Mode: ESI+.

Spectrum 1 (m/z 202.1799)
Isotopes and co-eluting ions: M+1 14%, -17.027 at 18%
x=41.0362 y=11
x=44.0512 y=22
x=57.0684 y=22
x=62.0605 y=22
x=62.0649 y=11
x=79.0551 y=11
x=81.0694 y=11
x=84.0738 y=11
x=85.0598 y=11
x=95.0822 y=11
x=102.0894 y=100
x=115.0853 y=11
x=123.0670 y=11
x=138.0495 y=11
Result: [M+H]+ of C11H23NO2, probably 4-Hydroxy-1-(2-hydroxyethyl)-2,2,6,6-tetramethylpiperidine, CC1(C)CC(O)CC(C)(C)N1CCO. Much of the strong signal is not assigned to this ion. tR 1.8 min.

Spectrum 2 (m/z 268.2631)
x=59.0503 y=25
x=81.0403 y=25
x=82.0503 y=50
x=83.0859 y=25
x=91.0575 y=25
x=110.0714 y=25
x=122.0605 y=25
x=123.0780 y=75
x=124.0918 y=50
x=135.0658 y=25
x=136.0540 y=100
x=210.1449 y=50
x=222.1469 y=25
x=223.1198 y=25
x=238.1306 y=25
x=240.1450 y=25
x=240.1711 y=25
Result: Small ions: 83.0859 C6H11+, 59.0503 C3H7O+. Formula: undetermined. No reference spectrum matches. The spectrum may be mixed. tR 1.8 min.

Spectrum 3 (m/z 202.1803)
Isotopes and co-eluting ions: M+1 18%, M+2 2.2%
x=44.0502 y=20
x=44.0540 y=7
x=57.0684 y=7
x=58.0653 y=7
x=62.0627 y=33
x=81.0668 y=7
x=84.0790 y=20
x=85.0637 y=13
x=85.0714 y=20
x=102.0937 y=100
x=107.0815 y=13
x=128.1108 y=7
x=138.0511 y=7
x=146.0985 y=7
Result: Ion formula probably C11H24NO2+. This scan alone may not settle the call. Much of the strong signal is not assigned to this ion. tR 1.8 min.

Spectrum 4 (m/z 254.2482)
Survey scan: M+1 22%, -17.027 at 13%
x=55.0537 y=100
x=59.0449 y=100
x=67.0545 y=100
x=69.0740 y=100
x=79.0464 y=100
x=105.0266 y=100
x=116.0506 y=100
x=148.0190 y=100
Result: Ion formula probably C16H32NO+. This scan alone may not settle the call. tR 1.8 min.

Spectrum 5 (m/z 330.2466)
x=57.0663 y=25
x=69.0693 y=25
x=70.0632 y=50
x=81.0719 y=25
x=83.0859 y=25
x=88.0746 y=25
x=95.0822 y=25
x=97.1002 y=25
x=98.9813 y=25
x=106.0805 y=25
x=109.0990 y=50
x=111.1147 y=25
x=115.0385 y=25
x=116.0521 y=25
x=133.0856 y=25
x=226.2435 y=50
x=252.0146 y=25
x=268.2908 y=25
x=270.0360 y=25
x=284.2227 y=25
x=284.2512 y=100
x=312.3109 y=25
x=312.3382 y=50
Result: Small ions: 97.1002 C7H13+, 88.0746 C4H10NO+, 83.0859 C6H11+, 69.0693 C5H9+. Formula: undetermined. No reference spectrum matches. The spectrum may be mixed. tR 1.8 min.

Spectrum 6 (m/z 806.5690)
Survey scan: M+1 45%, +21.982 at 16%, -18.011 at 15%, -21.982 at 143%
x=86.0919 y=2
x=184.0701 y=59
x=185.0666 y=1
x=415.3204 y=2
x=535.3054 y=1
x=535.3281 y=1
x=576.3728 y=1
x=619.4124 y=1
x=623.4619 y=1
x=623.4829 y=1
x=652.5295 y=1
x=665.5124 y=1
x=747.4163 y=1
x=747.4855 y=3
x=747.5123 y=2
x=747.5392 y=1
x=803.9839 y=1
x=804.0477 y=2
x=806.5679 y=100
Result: Ion formula probably C46H81NO8P+. tR 1.8 min.

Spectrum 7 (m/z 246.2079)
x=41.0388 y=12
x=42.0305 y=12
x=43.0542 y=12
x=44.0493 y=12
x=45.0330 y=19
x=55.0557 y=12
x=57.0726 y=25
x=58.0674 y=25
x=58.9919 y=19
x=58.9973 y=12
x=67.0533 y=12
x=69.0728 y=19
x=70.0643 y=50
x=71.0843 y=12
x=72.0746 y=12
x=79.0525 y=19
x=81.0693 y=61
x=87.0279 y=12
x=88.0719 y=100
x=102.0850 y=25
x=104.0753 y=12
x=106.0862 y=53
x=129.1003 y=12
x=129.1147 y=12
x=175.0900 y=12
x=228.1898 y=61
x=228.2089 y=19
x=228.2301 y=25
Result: Small ions: 106.0862 C4H12NO2+, 45.0330 C2H5O+, 44.0493 C2H6N+, 43.0542 C3H7+, 41.0388 C3H5+. Formula: undetermined. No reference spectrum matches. The spectrum may be mixed. tR 1.8 min.

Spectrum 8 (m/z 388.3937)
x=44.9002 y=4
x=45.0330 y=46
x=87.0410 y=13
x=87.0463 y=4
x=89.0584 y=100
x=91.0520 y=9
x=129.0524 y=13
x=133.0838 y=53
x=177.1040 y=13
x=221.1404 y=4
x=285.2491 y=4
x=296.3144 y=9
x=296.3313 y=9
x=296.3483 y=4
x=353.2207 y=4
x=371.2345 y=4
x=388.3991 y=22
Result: Small ions: 89.0584 C4H9O2+, 45.0330 C2H5O+. Possible markers: 89.0584 (polyethylene glycol unit). Formula: undetermined. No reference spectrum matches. The spectrum may be mixed. tR 1.8 min.

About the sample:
Source: Homo sapiens
Instrument: ABI Sciex 6600 TripleTOF
Genotype: wild type
Strain: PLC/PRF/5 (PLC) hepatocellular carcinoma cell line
Material: Cultured cells
This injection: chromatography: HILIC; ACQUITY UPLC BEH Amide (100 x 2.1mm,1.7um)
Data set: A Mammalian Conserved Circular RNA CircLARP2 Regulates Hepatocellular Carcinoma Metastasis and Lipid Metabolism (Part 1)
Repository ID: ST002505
